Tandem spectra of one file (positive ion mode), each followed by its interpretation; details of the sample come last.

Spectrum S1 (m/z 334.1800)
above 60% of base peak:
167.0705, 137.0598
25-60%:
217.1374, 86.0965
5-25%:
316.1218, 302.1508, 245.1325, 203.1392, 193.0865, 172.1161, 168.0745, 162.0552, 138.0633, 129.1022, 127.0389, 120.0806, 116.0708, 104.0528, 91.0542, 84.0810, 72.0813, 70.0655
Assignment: Ion C14H28N3O4S+, likely [M+H]+ of C14H27N3O4S; structure open. A better scan would help confirm this. Estimated probability 0.87. tR 94 s.
Peaks: 245.1325 C11H21N2O2S+ (C3H7NO2 lost); 217.1374 C10H21N2OS+ (C4H7NO3 lost); 203.1392 C9H19N2O3+ (C5H9NOS lost); 193.0865 C11H13O3+ (C3H15N3OS lost); 172.1161 C9H18NS+ (C5H10N2O4 lost); 167.0705 C9H11O3+ (C5H17N3OS lost); 162.0552 C9H8NO2+ (C5H20N2O2S lost); 137.0598 C8H9O2+ (C6H19N3O2S lost); 129.1022 C6H13N2O+; 127.0389 C6H7O3+; 120.0806 C8H10N+; 116.0708 C5H10NO2+; 104.0528 C4H10NS+; 91.0542 C7H7+; 86.0965 C5H12N+; 84.0810 C5H10N+; 72.0813 C4H10N+; 70.0655 C4H8N+
Structure candidates for C14H27N3O4S [M+H]+, most likely first: Met-Leu-Ala, CSCCC(N)C(=O)NC(CC(C)C)C(=O)NC(C)C(=O)O (11%); Met-Ile-Ala, CCC(C)C(NC(=O)C(N)CCSC)C(=O)NC(C)C(=O)O (7%); none of these (82%)

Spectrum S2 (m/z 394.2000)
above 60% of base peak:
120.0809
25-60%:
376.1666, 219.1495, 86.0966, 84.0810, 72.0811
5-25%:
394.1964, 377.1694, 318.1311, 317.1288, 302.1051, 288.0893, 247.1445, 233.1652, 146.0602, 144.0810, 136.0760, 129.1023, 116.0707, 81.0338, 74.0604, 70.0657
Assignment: Ranked ion formulas (unconfirmed): C16H32N3O6S+ 0.35. Small ions: 144.0810 C10H10N+, 136.0760 C8H10NO+, 129.1023 C6H13N2O+, 120.0809 C8H10N+, 116.0707 C5H10NO2+, 86.0966 C5H12N+, 84.0810 C5H10N+, 81.0338 C5H5O+, 74.0604 C3H8NO+, 72.0811 C4H10N+, 70.0657 C4H8N+. Often a marker: 120.0809 (phenylalanine immonium), 86.0966 (leucine or isoleucine immonium), 84.0810 (lysine or pipecolate immonium); isomers are possible. tR 93 s.

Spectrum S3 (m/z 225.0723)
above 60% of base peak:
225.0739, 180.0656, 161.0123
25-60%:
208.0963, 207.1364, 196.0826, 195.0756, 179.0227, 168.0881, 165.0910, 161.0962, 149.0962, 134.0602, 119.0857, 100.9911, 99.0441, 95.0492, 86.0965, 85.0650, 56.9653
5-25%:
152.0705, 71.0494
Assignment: Small ions: 152.0705 C8H10NO2+, 99.0441 C5H7O2+, 95.0492 C6H7O+, 85.0650 C5H9O+, 71.0494 C4H7O+. tR 102 s.

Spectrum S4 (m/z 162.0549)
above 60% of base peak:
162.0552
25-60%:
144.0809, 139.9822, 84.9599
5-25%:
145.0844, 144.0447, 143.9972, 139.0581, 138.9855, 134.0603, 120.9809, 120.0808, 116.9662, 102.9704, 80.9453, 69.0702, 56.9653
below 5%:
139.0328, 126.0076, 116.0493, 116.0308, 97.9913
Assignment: Composition C9H8NO2+; not identified further. A better scan would help confirm this. Some main peaks are unassigned, so the spectrum may be mixed. tR 98 s.

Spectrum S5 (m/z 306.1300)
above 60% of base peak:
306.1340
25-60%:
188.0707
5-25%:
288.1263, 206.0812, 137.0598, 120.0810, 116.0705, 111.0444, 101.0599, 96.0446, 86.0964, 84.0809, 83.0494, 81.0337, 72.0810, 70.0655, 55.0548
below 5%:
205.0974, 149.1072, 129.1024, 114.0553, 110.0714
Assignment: Small ions: 129.1024 C6H13N2O+, 120.0810 C8H10N+, 116.0705 C5H10NO2+, 114.0553 C5H8NO2+, 111.0444 C6H7O2+, 110.0714 C5H8N3+, 101.0599 C5H9O2+, 96.0446 C5H6NO+, 86.0964 C5H12N+, 84.0809 C5H10N+, 83.0494 C5H7O+, 81.0337 C5H5O+, 72.0810 C4H10N+, 70.0655 C4H8N+, 55.0548 C4H7+. Often a marker: 120.0810 (phenylalanine immonium), 86.0964 (leucine or isoleucine immonium), 84.0809 (lysine or pipecolate immonium); isomers are possible. tR 92 s.

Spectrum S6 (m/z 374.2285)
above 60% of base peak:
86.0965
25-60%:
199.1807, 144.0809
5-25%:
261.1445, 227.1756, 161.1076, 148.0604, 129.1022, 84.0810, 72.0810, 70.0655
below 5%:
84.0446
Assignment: [M+H]+ of C17H31N3O6; a weak lead is Ile-Ile-Glu, CCC(C)C(N)C(=O)NC(C(=O)NC(CCC(=O)O)C(=O)O)C(C)CC or something close to it. Estimated probability 0.51. tR 91 s.
Peaks: 261.1445 C11H21N2O5+ (C6H11NO lost); 227.1756 C12H23N2O2+ (C5H9NO4 lost); 199.1807 C11H23N2O+ (C6H9NO5 lost); 161.1076 C10H13N2+; 148.0604 C5H10NO4+; 144.0809 C10H10N+; 129.1022 C6H13N2O+; 86.0965 C5H12N+; 84.0810 C5H10N+; 72.0810 C4H10N+; 70.0655 C4H8N+
Structure candidates for C17H31N3O6 [M+H]+, most likely first: Ile-Ile-Glu, CCC(C)C(N)C(=O)NC(C(=O)NC(CCC(=O)O)C(=O)O)C(C)CC (16%); Leu-Leu-Glu, CC(C)CC(N)C(=O)NC(CC(C)C)C(=O)NC(CCC(=O)O)C(=O)O (10%); Ile-Leu-Glu, CCC(C)C(N)C(=O)NC(CC(C)C)C(=O)NC(CCC(=O)O)C(=O)O (7%); Leu-Ile-Glu, CCC(C)C(NC(=O)C(N)CC(C)C)C(=O)NC(CCC(=O)O)C(=O)O (5%); none of these (62%)

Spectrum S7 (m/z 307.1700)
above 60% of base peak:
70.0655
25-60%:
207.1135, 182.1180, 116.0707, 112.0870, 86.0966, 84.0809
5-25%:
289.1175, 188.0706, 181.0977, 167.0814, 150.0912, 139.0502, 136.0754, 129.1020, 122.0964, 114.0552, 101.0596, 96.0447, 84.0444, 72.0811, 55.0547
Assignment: Small ions: 122.0964 C8H12N+, 116.0707 C5H10NO2+, 114.0552 C5H8NO2+, 112.0870 C5H10N3+, 101.0596 C5H9O2+, 96.0447 C5H6NO+, 86.0966 C5H12N+, 84.0809 C5H10N+, 84.0444 C4H6NO+, 72.0811 C4H10N+, 70.0655 C4H8N+, 55.0547 C4H7+. Often a marker: 86.0966 (leucine or isoleucine immonium), 84.0809 (lysine or pipecolate immonium), 70.0655 (proline immonium); isomers are possible. tR 103 s.

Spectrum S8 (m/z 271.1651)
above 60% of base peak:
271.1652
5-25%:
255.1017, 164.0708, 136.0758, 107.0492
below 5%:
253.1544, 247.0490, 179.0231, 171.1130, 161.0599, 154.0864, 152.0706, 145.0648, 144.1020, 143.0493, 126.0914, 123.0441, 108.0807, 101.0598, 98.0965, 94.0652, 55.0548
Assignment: Ion formula probably C13H23N2O4+. Another ion of the same compound would help confirm this. Estimated probability 0.69. tR 99 s.
Peaks: 271.1652 precursor; 253.1544 C13H21N2O3+ (H2O lost); 171.1130 C8H15N2O2+ (C5H8O2 lost); 161.0599 C10H9O2+ (C3H14N2O2 lost); 154.0864 C8H12NO2+ (C5H11NO2 lost); 152.0706 C8H10NO2+ (C5H13NO2 lost); 145.0648 C10H9O+ (C3H14N2O3 lost); 144.1020 C7H14NO2+ (C6H9NO2 lost); 143.0493 C10H7O+ (C3H16N2O3 lost); 136.0758 C8H10NO+ (C5H13NO3 lost); 126.0914 C7H12NO+ (C6H11NO3 lost); 123.0441 C7H7O2+ (C6H16N2O2 lost); 108.0807 C7H10N+ (C6H13NO4 lost); 107.0492 C7H7O+ (C6H16N2O3 lost); 101.0598 C5H9O2+ (C8H14N2O2 lost); 98.0965 C6H12N+ (C7H11NO4 lost); 94.0652 C6H8N+ (C7H15NO4 lost); 55.0548 C4H7+

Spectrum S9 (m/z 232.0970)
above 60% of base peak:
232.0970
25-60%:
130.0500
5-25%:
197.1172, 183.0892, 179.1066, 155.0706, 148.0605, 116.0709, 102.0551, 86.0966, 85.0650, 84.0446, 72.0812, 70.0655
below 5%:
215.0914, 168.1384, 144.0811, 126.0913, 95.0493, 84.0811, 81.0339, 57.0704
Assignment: Ion formula probably C13H14NO3+. This spectrum alone may not be enough to confirm it. Estimated probability 0.68. tR 94 s.
Peaks: 232.0970 precursor; 155.0706 C8H11O3+ (C5H3N lost); 144.0811 C10H10N+ (C3H4O3 lost); 130.0500 C5H8NO3+ (C8H6 lost); 116.0709 C5H10NO2+ (C8H4O lost); 102.0551 C4H8NO2+ (C9H6O lost); 95.0493 C6H7O+ (C7H7NO2 lost); 85.0650 C5H9O+ (C8H5NO2 lost); 84.0811 C5H10N+ (C8H4O3 lost); 84.0446 C4H6NO+ (C9H8O2 lost); 81.0339 C5H5O+ (C8H9NO2 lost); 70.0655 C4H8N+ (C9H6O3 lost); 57.0704 C4H9+ (C9H5NO3 lost)

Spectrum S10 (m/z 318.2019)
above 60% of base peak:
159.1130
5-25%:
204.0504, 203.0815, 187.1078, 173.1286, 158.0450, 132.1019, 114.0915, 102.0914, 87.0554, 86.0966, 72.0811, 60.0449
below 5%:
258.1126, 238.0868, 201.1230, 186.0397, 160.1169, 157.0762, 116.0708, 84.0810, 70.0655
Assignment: [M+H]+ of C14H27N3O5; a weak lead is Ser-Val-Leu, CC(C)CC(NC(=O)C(NC(=O)C(N)CO)C(C)C)C(=O)O or something close to it. Likely class: Carboxylic acids and derivatives. Estimated probability 0.51. tR 104 s.
Peaks: 187.1078 C8H15N2O3+ (C6H13NO2 lost); 173.1286 C8H17N2O2+ (C6H11NO3 lost); 159.1130 C7H15N2O2+ (C7H13NO3 lost); 158.0450 C6H8NO4+ (C8H20N2O lost); 157.0762 C10H9N2+ (C4H19NO5 lost); 132.1019 C6H14NO2+ (C8H14N2O3 lost); 114.0915 C6H12NO+; 102.0914 C5H12NO+; 87.0554 C3H7N2O+; 86.0966 C5H12N+; 72.0811 C4H10N+; 60.0449 C2H6NO+
Structure candidates for C14H27N3O5 [M+H]+, most likely first: Ser-Val-Ile, CCC(C)C(NC(=O)C(NC(=O)C(N)CO)C(C)C)C(=O)O (20%); Ser-Val-Leu, CC(C)CC(NC(=O)C(NC(=O)C(N)CO)C(C)C)C(=O)O (15%); Ser-Leu-Val, CC(C)CC(NC(=O)C(N)CO)C(=O)NC(C(=O)O)C(C)C (7%); none of these (58%)

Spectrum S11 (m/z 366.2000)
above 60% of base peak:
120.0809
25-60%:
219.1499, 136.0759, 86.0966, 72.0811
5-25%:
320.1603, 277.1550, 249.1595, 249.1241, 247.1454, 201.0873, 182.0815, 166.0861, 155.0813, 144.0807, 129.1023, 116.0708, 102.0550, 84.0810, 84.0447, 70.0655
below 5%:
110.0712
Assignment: Ion C18H28N3O5+, likely [M+H]+ of C18H27N3O5; structure open. A better scan would help confirm this. Estimated probability 0.71. tR 93 s.
Peaks: 320.1603 C16H22N3O4+ (C2H6O lost); 277.1550 C15H21N2O3+ (C3H7NO2 lost); 249.1595 C14H21N2O2+ (C4H7NO3 lost); 249.1241 C13H17N2O3+ (C5H11NO2 lost); 219.1499 C13H19N2O+ (C5H9NO4 lost); 201.0873 C8H13N2O4+ (C10H15NO lost); 182.0815 C9H12NO3+ (C9H16N2O2 lost); 166.0861 C9H12NO2+; 155.0813 C7H11N2O2+; 144.0807 C10H10N+; 136.0759 C8H10NO+; 129.1023 C6H13N2O+; 120.0809 C8H10N+; 116.0708 C5H10NO2+; 102.0550 C4H8NO2+; 86.0966 C5H12N+; 84.0810 C5H10N+; 84.0447 C4H6NO+; 72.0811 C4H10N+; 70.0655 C4H8N+
Structure candidates for C18H27N3O5 [M+H]+, most likely first: Val-Phe-Thr, CC(C)C(N)C(=O)NC(Cc1ccccc1)C(=O)NC(C(=O)O)C(C)O (43%); none of these (57%)

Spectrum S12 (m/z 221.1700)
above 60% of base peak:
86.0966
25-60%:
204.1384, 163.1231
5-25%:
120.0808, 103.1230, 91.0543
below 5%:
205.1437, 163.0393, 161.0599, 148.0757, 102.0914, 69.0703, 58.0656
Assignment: Small ions: 103.1230 C5H15N2+, 86.0966 C5H12N+. Often a marker: 86.0966 (leucine or isoleucine immonium); isomers are possible. tR 99 s.

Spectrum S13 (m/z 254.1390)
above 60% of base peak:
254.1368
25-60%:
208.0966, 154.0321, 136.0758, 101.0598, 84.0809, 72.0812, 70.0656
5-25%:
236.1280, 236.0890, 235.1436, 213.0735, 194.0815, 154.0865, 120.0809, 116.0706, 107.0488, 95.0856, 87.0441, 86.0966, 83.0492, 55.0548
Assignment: Ranked ion formulas (unconfirmed): C13H20NO4+ 0.80. The first would be C13H19NO4 as [M+H]+. Assuming C13H20NO4+: peaks explained: 236.1280 C13H18NO3+, 208.0966 C11H14NO3+, 194.0815 C10H12NO3+, 154.0865 C8H12NO2+, 136.0758 C8H10NO+, 120.0809 C8H10N+, 116.0706 C5H10NO2+, 107.0488 C7H7O+, 101.0598 C5H9O2+, 95.0856 C7H11+, 87.0441 C4H7O2+, 86.0966 C5H12N+, 84.0809 C5H10N+, 83.0492 C5H7O+, 72.0812 C4H10N+, 70.0656 C4H8N+, 55.0548 C4H7+. Mass differences fit H2O to 236.1280, C2H6O to 208.0966. tR 93 s.

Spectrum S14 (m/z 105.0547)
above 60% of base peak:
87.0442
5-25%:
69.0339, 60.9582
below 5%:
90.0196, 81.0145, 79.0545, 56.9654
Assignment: Ion C4H9O3+, likely [M+H]+ of C4H8O3; structure open. Estimated probability 0.72. tR 97 s.
Peaks: 87.0442 C4H7O2+ (H2O lost); 69.0339 C4H5O+ (2 H2O lost)
Structure candidates for C4H8O3 [M+H]+, most likely first: 4-Hydroxybutyric acid, O=C(O)CCCO (11%); none of these (89%)

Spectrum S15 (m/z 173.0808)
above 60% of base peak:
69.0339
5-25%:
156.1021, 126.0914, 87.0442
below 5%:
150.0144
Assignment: Ion formula probably C8H13O4+. Estimated probability 0.57. tR 102 s.
Peaks: 87.0442 C4H7O2+ (C4H6O2 lost); 69.0339 C4H5O+ (C4H8O3 lost)

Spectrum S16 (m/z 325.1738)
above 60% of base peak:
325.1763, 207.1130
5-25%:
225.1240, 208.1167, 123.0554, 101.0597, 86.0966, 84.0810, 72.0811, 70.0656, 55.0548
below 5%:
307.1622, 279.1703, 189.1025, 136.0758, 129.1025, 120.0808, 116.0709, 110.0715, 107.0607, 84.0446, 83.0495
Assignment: Ion formula probably C16H25N2O5+. A better scan would help confirm this. Estimated probability 0.52. tR 98 s.
Peaks: 325.1763 precursor; 225.1240 C11H17N2O3+ (C5H8O2 lost); 207.1130 C11H15N2O2+ (C5H10O3 lost); 189.1025 C11H13N2O+ (C5H12O4 lost); 136.0758 C8H10NO+ (C8H15NO4 lost); 129.1025 C6H13N2O+ (C10H12O4 lost); 123.0554 C6H7N2O+; 120.0808 C8H10N+; 116.0709 C5H10NO2+; 107.0607 C6H7N2+; 101.0597 C5H9O2+; 86.0966 C5H12N+; 84.0810 C5H10N+; 84.0446 C4H6NO+; 83.0495 C5H7O+; 72.0811 C4H10N+; 70.0656 C4H8N+; 55.0548 C4H7+

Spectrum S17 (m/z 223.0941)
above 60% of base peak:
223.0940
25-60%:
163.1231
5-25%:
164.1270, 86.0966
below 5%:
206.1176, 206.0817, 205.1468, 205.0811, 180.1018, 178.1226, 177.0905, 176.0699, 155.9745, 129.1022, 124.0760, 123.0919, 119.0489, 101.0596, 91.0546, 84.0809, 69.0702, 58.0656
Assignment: Small ions: 129.1022 C6H13N2O+, 86.0966 C5H12N+, 84.0809 C5H10N+, 58.0656 C3H8N+. tR 94 s.

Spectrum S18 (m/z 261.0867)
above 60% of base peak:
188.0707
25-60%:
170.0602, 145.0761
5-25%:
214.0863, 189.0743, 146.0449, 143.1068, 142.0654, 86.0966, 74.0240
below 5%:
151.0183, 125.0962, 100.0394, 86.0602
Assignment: [M+H]+ of C13H12N2O4, probably O=C(O)C1Cc2c([nH]c3ccccc23)C(C(=O)O)N1. Estimated probability 0.71. tR 100 s.
Peaks: 188.0707 C11H10NO2+ (C2H3NO2 lost); 170.0602 C11H8NO+ (C2H5NO3 lost); 146.0449 C5H8NO4+ (C8H5N lost); 145.0761 C9H9N2+ (C4H4O4 lost); 142.0654 C10H8N+ (C3H5NO4 lost); 86.0602 C4H8NO+ (C9H5NO3 lost); 74.0240 C2H4NO2+ (C11H9NO2 lost)
Structure candidates for C13H12N2O4 [M+H]+, most likely first: O=C(O)C1Cc2c([nH]c3ccccc23)C(C(=O)O)N1 (71%); none of these (29%)

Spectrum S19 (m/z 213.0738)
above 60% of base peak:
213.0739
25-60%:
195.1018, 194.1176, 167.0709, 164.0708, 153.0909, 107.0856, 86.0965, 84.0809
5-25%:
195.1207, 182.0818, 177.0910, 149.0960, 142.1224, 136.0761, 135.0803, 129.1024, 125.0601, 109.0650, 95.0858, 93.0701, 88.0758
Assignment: Small ions: 136.0761 C8H10NO+, 135.0803 C9H11O+. Often a marker: 136.0761 (tyrosine immonium); isomers are possible. tR 90 s.

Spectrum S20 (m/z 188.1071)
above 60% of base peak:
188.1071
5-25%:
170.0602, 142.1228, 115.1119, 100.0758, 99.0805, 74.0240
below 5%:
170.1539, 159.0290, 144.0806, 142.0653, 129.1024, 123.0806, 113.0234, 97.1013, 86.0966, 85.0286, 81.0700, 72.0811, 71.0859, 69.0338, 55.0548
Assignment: Ion formula probably C12H14NO+. A better scan would help confirm this. tR 101 s.

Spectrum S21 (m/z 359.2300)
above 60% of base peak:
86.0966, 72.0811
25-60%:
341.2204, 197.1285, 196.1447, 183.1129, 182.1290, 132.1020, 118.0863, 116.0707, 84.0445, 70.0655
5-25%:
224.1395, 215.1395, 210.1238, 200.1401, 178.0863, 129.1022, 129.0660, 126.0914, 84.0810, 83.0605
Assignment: [M+H]+ of C16H30N4O5; a weak lead is Gln-Val-Leu, CC(C)CC(NC(=O)C(NC(=O)C(N)CCC(N)=O)C(C)C)C(=O)O or something close to it. Estimated probability 0.51. tR 103 s.
Peaks: 224.1395 C11H18N3O2+ (C5H13NO3 lost); 215.1395 C10H19N2O3+ (C6H12N2O2 lost); 210.1238 C10H16N3O2+ (C6H15NO3 lost); 200.1401 C9H18N3O2+ (C7H13NO3 lost); 197.1285 C10H17N2O2+ (C6H14N2O3 lost); 196.1447 C10H18N3O+ (C6H13NO4 lost); 183.1129 C9H15N2O2+ (C7H16N2O3 lost); 182.1290 C9H16N3O+ (C7H15NO4 lost); 178.0863 C10H12NO2+ (C6H19N3O3 lost); 132.1020 C6H14NO2+; 129.1022 C6H13N2O+; 129.0660 C5H9N2O2+; 126.0914 C7H12NO+; 118.0863 C5H12NO2+; 116.0707 C5H10NO2+; 86.0966 C5H12N+; 84.0810 C5H10N+; 84.0445 C4H6NO+; 83.0605 C4H7N2+; 72.0811 C4H10N+; 70.0655 C4H8N+
Structure candidates for C16H30N4O5 [M+H]+, most likely first: Gln-Val-Leu, CC(C)CC(NC(=O)C(NC(=O)C(N)CCC(N)=O)C(C)C)C(=O)O (33%); Gln-Val-Ile, CCC(C)C(NC(=O)C(NC(=O)C(N)CCC(N)=O)C(C)C)C(=O)O (12%); none of these (55%)

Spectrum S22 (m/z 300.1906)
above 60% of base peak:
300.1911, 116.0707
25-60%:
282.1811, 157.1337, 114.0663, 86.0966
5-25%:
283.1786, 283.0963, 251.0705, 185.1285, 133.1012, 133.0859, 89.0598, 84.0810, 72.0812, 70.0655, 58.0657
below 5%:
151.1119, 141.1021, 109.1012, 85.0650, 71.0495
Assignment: Ion C14H26N3O4+, likely [M+H]+ of C14H25N3O4; structure open. Estimated probability 0.71. tR 97 s.
Peaks: 300.1911 precursor; 282.1811 C14H24N3O3+ (H2O lost); 185.1285 C9H17N2O2+ (C5H9NO2 lost); 157.1337 C8H17N2O+ (C6H9NO3 lost); 151.1119 C10H15O+ (C4H11N3O3 lost); 141.1021 C7H13N2O+ (C7H13NO3 lost); 133.1012 C10H13+ (C4H13N3O4 lost); 116.0707 C5H10NO2+ (C9H16N2O2 lost); 114.0663 C4H8N3O+ (C10H18O3 lost); 109.1012 C8H13+ (C6H13N3O4 lost); 86.0966 C5H12N+; 85.0650 C5H9O+; 84.0810 C5H10N+; 72.0812 C4H10N+; 71.0495 C4H7O+; 70.0655 C4H8N+; 58.0657 C3H8N+

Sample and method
Source: Homo sapiens
MS platform: Q Exactive
Sample: method: C18 positive ESI, Q Exactive; extract: ethanol-water (9:1); material: feces; clinical group: healthy
Project: Amerindians UrbanizationGradient
MassIVE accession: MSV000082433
